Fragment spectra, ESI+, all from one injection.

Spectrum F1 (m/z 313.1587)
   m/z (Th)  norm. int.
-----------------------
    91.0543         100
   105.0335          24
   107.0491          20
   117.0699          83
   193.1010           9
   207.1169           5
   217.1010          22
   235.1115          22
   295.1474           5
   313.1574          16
C23H21O+; most likely C23H20O as [M+H]+. No structure assigned. Confidence 0.80. Retention time: 14.7 min.
Structure candidates for C23H20O [M+H]+, most likely first: 1,2,5-triphenylpent-4-en-1-one, O=C(c1ccccc1)C(CC=Cc1ccccc1)c1ccccc1, p=6% | 1,3,5-triphenylpent-3-en-2-one, O=C(Cc1ccccc1)C(=CCc1ccccc1)c1ccccc1, p=4% | not listed, p=90%
Annotated peaks: 91.0543 C7H7+ | 105.0335 C7H5O+ | 107.0491 C7H7O+ | 117.0699 C9H9+ | 193.1010 C15H13+ | 207.1169 C16H15+ | 217.1010 C17H13+ | 235.1115 C17H15O+ | 295.1474 C23H19+ | 313.1574 precursor

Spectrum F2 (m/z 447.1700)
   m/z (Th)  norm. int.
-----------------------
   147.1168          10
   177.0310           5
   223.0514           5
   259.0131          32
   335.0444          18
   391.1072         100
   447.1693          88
C21H27N4O5S+; most likely C21H26N4O5S as [M+H]+. No structure assigned. This scan alone may not settle the call. Confidence 0.70. Retention time: 15.0 min.
Structure candidates for C21H26N4O5S [M+H]+, most likely first: Ersentilide, CS(=O)(=O)Nc1ccc(OCC(O)CNCCOc2ccc(-n3ccnc3)cc2)cc1, p=30% | not listed, p=70%
Annotated peaks: 147.1168 C11H15+ | 259.0131 C7H7N4O5S+ | 335.0444 C13H11N4O5S+ | 391.1072 C17H19N4O5S+ | 447.1693 precursor

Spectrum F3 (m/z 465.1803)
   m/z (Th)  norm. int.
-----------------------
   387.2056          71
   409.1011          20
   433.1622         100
Tentative composition C21H29N4O6S+. This ion alone may not settle the call. Much of the strong signal is not assigned to this ion. Retention time: 15.1 min.

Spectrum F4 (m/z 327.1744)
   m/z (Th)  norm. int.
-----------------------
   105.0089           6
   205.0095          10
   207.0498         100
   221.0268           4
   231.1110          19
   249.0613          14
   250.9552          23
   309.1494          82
Composition C24H23O+; not identified further. This scan alone may not settle the call. Much of the strong signal is not assigned to this ion. Retention time: 15.2 min.

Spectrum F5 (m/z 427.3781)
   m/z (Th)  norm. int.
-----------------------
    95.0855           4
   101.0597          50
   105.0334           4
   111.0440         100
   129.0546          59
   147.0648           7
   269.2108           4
C26H51O4+; most likely C26H50O4 as [M+H]+. No structure assigned. Likely class: Fatty Acyls. Confidence 0.99. Retention time: 15.3 min.
Structure candidates for C26H50O4 [M+H]+, most likely first: bis(8-methylnonyl) hexanedioate, CC(C)CCCCCCCOC(=O)CCCCC(=O)OCCCCCCCC(C)C, p=21% | didecyl hexanedioate, CCCCCCCCCCOC(=O)CCCCC(=O)OCCCCCCCCCC, p=8% | bis(5-methyl-2-propan-2-ylhexyl) hexanedioate, CC(C)CCC(COC(=O)CCCCC(=O)OCC(CCC(C)C)C(C)C)C(C)C, p=3% | not listed, p=68%
Annotated peaks: 95.0855 C7H11+ | 101.0597 C5H9O2+ | 105.0334 C7H5O+ | 111.0440 C6H7O2+ | 129.0546 C6H9O3+ | 147.0648 C6H11O4+ | 269.2108 C16H29O3+

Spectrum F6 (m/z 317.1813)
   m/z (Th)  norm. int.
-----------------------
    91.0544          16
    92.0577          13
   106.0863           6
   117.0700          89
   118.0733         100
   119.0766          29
Fragments with one fitting formula: 117.0700 C9H9+, 106.0863 C4H12NO2+, 91.0544 C7H7+. No formula scored well. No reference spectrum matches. Retention time: 15.4 min.

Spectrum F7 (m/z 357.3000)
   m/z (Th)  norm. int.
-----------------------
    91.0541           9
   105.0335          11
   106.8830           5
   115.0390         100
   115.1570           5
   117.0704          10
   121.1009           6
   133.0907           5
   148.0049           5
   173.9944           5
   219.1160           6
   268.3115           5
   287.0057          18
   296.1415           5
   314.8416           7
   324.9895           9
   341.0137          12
C21H41O4+; most likely C21H40O4 as [M+H]+. No structure assigned. Likely class: Fatty Acyls. This scan alone may not settle the call. Confidence 0.89. Retention time: 15.6 min.
Annotated peaks: 91.0541 C7H7+ | 105.0335 C7H5O+ | 115.0390 C5H7O3+ | 117.0704 C9H9+ | 121.1009 C9H13+

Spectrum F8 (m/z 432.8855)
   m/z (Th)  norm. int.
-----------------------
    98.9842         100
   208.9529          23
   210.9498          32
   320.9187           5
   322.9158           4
Likely inorganic or metal-containing ion. Confidence 0.80. Retention time: 15.6 min.

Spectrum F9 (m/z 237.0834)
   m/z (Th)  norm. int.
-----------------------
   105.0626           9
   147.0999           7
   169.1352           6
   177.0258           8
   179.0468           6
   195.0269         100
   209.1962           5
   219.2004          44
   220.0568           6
Likely calcium adduct ion: CaC8H21O3S+. This scan alone may not settle the call. Confidence 0.91. Retention time: 15.7 min.

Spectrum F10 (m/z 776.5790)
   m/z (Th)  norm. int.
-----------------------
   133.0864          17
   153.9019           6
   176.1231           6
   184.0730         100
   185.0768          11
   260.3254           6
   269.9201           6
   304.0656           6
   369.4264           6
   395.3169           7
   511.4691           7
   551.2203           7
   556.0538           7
Tentative composition C42H83NO9P+. Likely class: Glycerophospholipids. Confidence 0.77. Retention time: 15.9 min.
Annotated peaks: 184.0730 C5H15NO4P+ | 395.3169 C24H43O4+ | 511.4691 C32H63O4+

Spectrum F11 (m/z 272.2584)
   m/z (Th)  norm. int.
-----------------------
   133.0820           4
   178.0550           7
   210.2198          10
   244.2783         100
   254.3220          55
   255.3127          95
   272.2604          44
Tentative composition C16H34NO2+. Much of the strong signal is not assigned to this ion. Retention time: 16.0 min.

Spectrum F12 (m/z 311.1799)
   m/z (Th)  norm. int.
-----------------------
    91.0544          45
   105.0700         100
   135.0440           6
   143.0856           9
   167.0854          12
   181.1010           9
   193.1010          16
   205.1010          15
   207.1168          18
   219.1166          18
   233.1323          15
Mass differences fit C6H6 to 233.1323. Candidate ion formulas, none certain: C24H23+, score 0.66; C16H27N2O2S+, score 0.15. Assuming C24H23+: peaks explained: 233.1323 C18H17+, 219.1166 C17H15+, 207.1168 C16H15+, 205.1010 C16H13+, 193.1010 C15H13+, 181.1010 C14H13+, 167.0854 C13H11+, 143.0856 C11H11+, 105.0700 C8H9+, 91.0544 C7H7+. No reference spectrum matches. Retention time: 16.0 min.

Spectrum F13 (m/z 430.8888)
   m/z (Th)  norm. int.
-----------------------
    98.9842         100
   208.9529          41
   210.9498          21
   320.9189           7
Likely inorganic or metal-containing ion. Confidence 0.80. Retention time: 16.0 min.

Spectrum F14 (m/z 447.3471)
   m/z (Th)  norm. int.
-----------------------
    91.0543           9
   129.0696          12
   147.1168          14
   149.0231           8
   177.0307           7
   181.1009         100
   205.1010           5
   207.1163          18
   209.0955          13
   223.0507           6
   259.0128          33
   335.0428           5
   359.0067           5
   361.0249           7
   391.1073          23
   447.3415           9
Tentative composition C28H47O4+. Confidence 0.54. Retention time: 16.1 min.
Annotated peaks: 91.0543 C7H7+ | 129.0696 C10H9+ | 147.1168 C11H15+ | 149.0231 C8H5O3+ | 181.1009 C14H13+ | 205.1010 C16H13+ | 207.1163 C16H15+ | 209.0955 C15H13O+ | 447.3415 precursor

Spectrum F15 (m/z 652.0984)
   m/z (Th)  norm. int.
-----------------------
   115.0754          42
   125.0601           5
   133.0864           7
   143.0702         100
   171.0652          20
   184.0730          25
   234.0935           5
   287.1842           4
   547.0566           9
Fragments with one fitting formula: 133.0864 C6H13O3+, 125.0601 C7H9O2+, 115.0754 C6H11O2+. No formula scored well. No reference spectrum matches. Retention time: 16.3 min.

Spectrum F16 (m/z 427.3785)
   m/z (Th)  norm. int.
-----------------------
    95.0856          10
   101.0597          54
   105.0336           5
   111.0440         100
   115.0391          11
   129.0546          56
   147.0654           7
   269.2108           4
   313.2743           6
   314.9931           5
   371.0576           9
C26H51O4+; most likely C26H50O4 as [M+H]+. No structure assigned. Likely class: Fatty Acyls. Confidence 0.96. Retention time: 16.6 min.
Structure candidates for C26H50O4 [M+H]+, most likely first: bis(8-methylnonyl) hexanedioate, CC(C)CCCCCCCOC(=O)CCCCC(=O)OCCCCCCCC(C)C, p=21% | didecyl hexanedioate, CCCCCCCCCCOC(=O)CCCCC(=O)OCCCCCCCCCC, p=8% | bis(5-methyl-2-propan-2-ylhexyl) hexanedioate, CC(C)CCC(COC(=O)CCCCC(=O)OCC(CCC(C)C)C(C)C)C(C)C, p=3% | not listed, p=68%
Annotated peaks: 95.0856 C7H11+ | 101.0597 C5H9O2+ | 105.0336 C7H5O+ | 111.0440 C6H7O2+ | 115.0391 C5H7O3+ | 129.0546 C6H9O3+ | 147.0654 C6H11O4+ | 269.2108 C16H29O3+ | 313.2743 C19H37O3+

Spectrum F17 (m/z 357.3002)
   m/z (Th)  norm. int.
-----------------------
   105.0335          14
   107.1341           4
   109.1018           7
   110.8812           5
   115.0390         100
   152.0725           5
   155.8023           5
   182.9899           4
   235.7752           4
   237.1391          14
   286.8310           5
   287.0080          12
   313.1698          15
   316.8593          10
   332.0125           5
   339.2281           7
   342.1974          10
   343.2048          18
Tentative composition C21H41O4+. Confidence 0.74. Retention time: 16.7 min.
Annotated peaks: 105.0335 C7H5O+ | 109.1018 C8H13+ | 115.0390 C5H7O3+

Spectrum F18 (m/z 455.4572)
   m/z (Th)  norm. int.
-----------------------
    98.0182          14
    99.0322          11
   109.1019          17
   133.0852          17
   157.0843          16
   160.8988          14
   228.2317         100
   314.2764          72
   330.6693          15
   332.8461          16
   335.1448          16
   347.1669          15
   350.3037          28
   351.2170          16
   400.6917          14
Tentative composition C28H59N2O2+. Retention time: 16.8 min.

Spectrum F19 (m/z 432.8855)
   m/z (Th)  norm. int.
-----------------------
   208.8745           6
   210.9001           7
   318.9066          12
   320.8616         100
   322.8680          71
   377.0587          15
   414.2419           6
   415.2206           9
Likely inorganic or metal-containing ion. This scan alone may not settle the call. Confidence 0.78. Retention time: 16.9 min.

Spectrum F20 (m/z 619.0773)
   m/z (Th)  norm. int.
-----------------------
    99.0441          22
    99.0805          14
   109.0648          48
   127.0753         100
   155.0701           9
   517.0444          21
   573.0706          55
Mass differences fit CH2O2 to 573.0706. Candidate ion formulas, none certain: C17H24N4O19P+, score 0.25; C23H28BrN2O13+, score 0.10. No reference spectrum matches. Retention time: 16.9 min.

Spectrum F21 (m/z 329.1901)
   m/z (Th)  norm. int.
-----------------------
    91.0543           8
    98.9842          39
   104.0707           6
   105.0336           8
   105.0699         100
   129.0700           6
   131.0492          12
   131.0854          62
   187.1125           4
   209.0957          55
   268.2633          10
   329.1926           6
C24H25O+; most likely C24H24O as [M+H]+. No structure assigned. Confidence 0.71. Retention time: 17.0 min.
Structure candidates for C24H24O [M+H]+, most likely first: CC(CC(CC(=O)c1ccccc1)c1ccccc1)c1ccccc1 (in silico), p=15% | not listed, p=85%
Annotated peaks: 91.0543 C7H7+ | 105.0336 C7H5O+ | 105.0699 C8H9+ | 129.0700 C10H9+ | 131.0492 C9H7O+ | 131.0854 C10H11+ | 187.1125 C13H15O+ | 209.0957 C15H13O+ | 329.1926 precursor

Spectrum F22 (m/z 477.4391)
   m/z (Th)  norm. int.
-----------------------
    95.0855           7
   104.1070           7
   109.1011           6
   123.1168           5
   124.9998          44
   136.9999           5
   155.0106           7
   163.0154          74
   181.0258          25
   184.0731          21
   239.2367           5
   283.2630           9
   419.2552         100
Fragments with one fitting formula: 123.1168 C9H15+, 109.1011 C8H13+, 104.1070 C5H14NO+, 95.0855 C7H11+. No formula scored well. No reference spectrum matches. Retention time: 17.3 min.

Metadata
Sample origin: Homo sapiens
Mass spectrometer: LTQ Orbitrap Velos
Preparation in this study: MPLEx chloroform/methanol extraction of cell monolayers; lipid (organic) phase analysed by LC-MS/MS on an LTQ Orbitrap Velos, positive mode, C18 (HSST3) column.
Strain: Calu-3
Time: 12 h
Extract: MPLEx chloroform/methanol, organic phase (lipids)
Treatment: pandemic H1N1 influenza virus (Cal04)
Method: lipidomics LC-MS/MS, positive mode, C18 column, LTQ Orbitrap Velos
Material: cultured lung cells, lipid extract
Project: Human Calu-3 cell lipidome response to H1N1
Keywords: omics, lipidomics, H7N9
